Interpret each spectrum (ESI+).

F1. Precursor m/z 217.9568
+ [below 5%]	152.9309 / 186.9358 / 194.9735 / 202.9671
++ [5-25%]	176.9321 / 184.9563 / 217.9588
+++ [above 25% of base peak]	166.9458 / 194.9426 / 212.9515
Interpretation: Likely inorganic or metal-containing ion. (p = 0.80). RT 2.7 min.

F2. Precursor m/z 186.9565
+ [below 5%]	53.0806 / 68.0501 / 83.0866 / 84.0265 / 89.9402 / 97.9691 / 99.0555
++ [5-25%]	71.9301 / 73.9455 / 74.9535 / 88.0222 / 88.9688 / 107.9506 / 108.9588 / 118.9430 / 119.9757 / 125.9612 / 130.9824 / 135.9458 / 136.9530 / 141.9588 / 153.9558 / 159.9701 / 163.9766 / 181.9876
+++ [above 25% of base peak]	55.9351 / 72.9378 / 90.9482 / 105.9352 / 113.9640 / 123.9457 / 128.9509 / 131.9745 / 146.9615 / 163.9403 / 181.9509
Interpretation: Likely inorganic or metal-containing ion. (p = 0.80). RT 2.7 min.

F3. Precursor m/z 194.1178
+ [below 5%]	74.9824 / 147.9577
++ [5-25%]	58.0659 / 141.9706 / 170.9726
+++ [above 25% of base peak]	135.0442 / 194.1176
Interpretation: Tentatively (4-carboxyphenyl)methyl-trimethylazanium, C[N+](C)(C)Cc1ccc(C(=O)O)cc1 (C11H16NO2, [M]+). (p = 0.56). RT 2.7 min.
Candidates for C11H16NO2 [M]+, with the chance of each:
  (4-carboxyphenyl)methyl-trimethylazanium, C[N+](C)(C)Cc1ccc(C(=O)O)cc1 (56%)
  (3-carboxyphenyl)methyl-trimethylazanium, C[N+](C)(C)Cc1cccc(C(=O)O)c1 (6%)
  none of these (38%)
Peak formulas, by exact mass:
  m/z 194.1176 C11H16NO2+ (precursor)
  m/z 135.0442 C8H7O2+ loss of C3H9N
  m/z 58.0659 C3H8N+

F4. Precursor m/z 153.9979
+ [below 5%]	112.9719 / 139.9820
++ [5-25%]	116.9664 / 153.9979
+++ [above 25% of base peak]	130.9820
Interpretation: Likely inorganic or metal-containing ion. (p = 0.80). RT 2.7 min.

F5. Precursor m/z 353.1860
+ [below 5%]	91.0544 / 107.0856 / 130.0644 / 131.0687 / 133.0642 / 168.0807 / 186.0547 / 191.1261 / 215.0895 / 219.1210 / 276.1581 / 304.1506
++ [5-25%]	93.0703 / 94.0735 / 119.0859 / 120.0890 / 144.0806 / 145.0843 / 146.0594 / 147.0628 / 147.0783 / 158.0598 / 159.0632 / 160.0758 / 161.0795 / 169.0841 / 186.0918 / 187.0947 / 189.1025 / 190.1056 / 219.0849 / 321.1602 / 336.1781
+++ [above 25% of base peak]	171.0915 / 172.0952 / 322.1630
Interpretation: C21H25N2O3+; most likely C21H24N2O3 as [M+H]+. No structure assigned. Some main peaks are unassigned, so the spectrum may be mixed. RT 2.7 min.

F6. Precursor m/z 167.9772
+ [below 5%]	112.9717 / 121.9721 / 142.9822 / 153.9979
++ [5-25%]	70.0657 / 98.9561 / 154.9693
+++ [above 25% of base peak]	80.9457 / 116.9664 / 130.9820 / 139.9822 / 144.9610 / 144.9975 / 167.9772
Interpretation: Likely inorganic or metal-containing ion. (p = 0.80). RT 2.7 min.

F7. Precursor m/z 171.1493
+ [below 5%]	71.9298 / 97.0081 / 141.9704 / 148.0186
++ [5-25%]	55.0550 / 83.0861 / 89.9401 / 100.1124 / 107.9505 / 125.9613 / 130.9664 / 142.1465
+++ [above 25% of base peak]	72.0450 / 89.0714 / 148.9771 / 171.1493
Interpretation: C9H19N2O+; most likely C9H18N2O as [M+H]+. No structure assigned. (p = 0.88). RT 2.6 min.
Candidates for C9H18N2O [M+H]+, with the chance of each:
  3-Cyclohexyl-1,1-dimethylurea, CN(C)C(=O)NC1CCCCC1 (49%)
  none of these (51%)
Peak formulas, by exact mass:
  m/z 171.1493 C9H19N2O+ (precursor)
  m/z 100.1124 C6H14N+ loss of C3H5NO
  m/z 89.0714 C3H9N2O+ loss of C6H10
  m/z 83.0861 C6H11+ loss of C3H8N2O
  m/z 72.0450 C3H6NO+ loss of C6H13N
  m/z 55.0550 C4H7+

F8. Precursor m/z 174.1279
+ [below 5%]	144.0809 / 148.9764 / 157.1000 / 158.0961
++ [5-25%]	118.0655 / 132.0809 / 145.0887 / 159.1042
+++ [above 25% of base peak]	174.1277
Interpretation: Likely 2,2,4-Trimethyl-1,2-dihydroquinoline, CC1=CC(C)(C)Nc2ccccc21 or a close isomer (C12H15N, [M+H]+). Class: Quinolines and derivatives. (p = 0.72). RT 2.6 min.
Candidates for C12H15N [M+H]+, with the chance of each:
  2,2,4-Trimethyl-1,2-dihydroquinoline, CC1=CC(C)(C)Nc2ccccc21 (43%)
  none of these (57%)
Peak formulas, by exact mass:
  m/z 174.1277 C12H16N+ (precursor)
  m/z 159.1042 C11H13N+•
  m/z 158.0961 C11H12N+ loss of CH4
  m/z 145.0887 C10H11N+•
  m/z 144.0809 C10H10N+ loss of C2H6
  m/z 132.0809 C9H10N+ loss of C3H6
  m/z 118.0655 C8H8N+ loss of C4H8

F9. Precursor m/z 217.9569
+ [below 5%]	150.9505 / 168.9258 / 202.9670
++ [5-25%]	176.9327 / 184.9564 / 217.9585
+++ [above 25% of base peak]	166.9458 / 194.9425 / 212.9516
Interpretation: Likely inorganic or metal-containing ion. (p = 0.80). RT 2.6 min.

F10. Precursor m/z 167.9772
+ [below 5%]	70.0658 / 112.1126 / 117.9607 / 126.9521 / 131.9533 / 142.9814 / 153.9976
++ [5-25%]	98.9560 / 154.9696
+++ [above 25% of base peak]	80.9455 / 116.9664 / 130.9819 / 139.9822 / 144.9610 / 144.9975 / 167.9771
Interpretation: Likely inorganic or metal-containing ion. (p = 0.80). RT 2.6 min.

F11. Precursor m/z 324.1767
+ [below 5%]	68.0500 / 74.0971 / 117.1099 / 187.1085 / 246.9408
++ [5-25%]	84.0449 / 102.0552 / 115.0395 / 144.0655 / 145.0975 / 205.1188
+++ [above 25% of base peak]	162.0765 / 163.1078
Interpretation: C12H26N3O7+; most likely C12H25N3O7 as [M+H]+. No structure assigned. Class: Organooxygen compounds. (p = 0.99). RT 2.6 min.
Candidates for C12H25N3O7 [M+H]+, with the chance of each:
  4-O-(6-Amino-6-deoxy-glucopyranosyl)-2-deoxy-streptamine, NCC1OC(OC2C(N)CC(N)C(O)C2O)C(O)C(O)C1O (27%)
  Paromamine, NC1CC(N)C(OC2OC(CO)C(O)C(O)C2N)C(O)C1O (21%)
  Tobramycin, fragment AB or degraded, NC1CC(N)C(OC2OC(CO)C(O)C(N)C2O)C(O)C1O (10%)
  none of these (42%)
Peak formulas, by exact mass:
  m/z 205.1188 C8H17N2O4+
  m/z 187.1085 C8H15N2O3+
  m/z 163.1078 C6H15N2O3+
  m/z 162.0765 C6H12NO4+
  m/z 145.0975 C6H13N2O2+
  m/z 144.0655 C6H10NO3+
  m/z 115.0395 C5H7O3+
  m/z 102.0552 C4H8NO2+
  m/z 84.0449 C4H6NO+

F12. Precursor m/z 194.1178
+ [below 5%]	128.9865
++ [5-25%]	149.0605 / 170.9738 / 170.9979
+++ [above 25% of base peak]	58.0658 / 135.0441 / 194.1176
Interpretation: Tentatively (4-carboxyphenyl)methyl-trimethylazanium, C[N+](C)(C)Cc1ccc(C(=O)O)cc1 (C11H16NO2, [M]+). (p = 0.56). RT 2.6 min.
Candidates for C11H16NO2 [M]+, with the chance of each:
  (4-carboxyphenyl)methyl-trimethylazanium, C[N+](C)(C)Cc1ccc(C(=O)O)cc1 (56%)
  (3-carboxyphenyl)methyl-trimethylazanium, C[N+](C)(C)Cc1cccc(C(=O)O)c1 (6%)
  none of these (38%)
Peak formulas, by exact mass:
  m/z 194.1176 C11H16NO2+ (precursor)
  m/z 149.0605 C9H9O2+ loss of C2H7N
  m/z 135.0441 C8H7O2+ loss of C3H9N
  m/z 58.0658 C3H8N+

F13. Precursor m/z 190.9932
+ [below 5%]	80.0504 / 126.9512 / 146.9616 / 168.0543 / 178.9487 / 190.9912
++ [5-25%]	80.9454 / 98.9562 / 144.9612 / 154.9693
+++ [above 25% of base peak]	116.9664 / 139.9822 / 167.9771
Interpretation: Likely inorganic or metal-containing ion. (p = 0.80). RT 2.7 min.

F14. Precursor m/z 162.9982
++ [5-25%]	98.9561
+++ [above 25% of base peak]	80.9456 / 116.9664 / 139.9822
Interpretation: Likely inorganic or metal-containing ion. (p = 0.80). RT 2.7 min.

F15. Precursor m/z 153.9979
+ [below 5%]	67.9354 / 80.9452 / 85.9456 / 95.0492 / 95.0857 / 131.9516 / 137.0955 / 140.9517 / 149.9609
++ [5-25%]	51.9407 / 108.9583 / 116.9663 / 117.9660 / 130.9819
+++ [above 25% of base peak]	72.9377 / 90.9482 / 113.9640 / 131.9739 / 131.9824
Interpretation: Likely inorganic or metal-containing ion. (p = 0.80). RT 2.6 min.

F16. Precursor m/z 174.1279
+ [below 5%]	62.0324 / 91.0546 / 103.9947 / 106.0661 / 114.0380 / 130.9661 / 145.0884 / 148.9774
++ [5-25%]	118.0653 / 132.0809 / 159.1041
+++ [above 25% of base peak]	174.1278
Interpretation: Likely 2,2,4-Trimethyl-1,2-dihydroquinoline, CC1=CC(C)(C)Nc2ccccc21 (C12H15N, [M+H]+). (p = 0.72). RT 2.7 min.
Candidates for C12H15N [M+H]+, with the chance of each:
  2,2,4-Trimethyl-1,2-dihydroquinoline, CC1=CC(C)(C)Nc2ccccc21 (72%)
  none of these (28%)
Peak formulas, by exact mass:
  m/z 174.1278 C12H16N+ (precursor)
  m/z 159.1041 C11H13N+•
  m/z 145.0884 C10H11N+•
  m/z 132.0809 C9H10N+ loss of C3H6
  m/z 118.0653 C8H8N+ loss of C4H8
  m/z 106.0661 C7H8N+ loss of C5H8
  m/z 91.0546 C7H7+ loss of C5H9N

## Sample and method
Mass spectrometer: Q Exactive HF
Preparation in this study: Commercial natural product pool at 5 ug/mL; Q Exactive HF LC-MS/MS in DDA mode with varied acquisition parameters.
Method: DDA, monoisotopic selection off
Dose: 5 ug/mL
Material: commercial natural products pool
Study: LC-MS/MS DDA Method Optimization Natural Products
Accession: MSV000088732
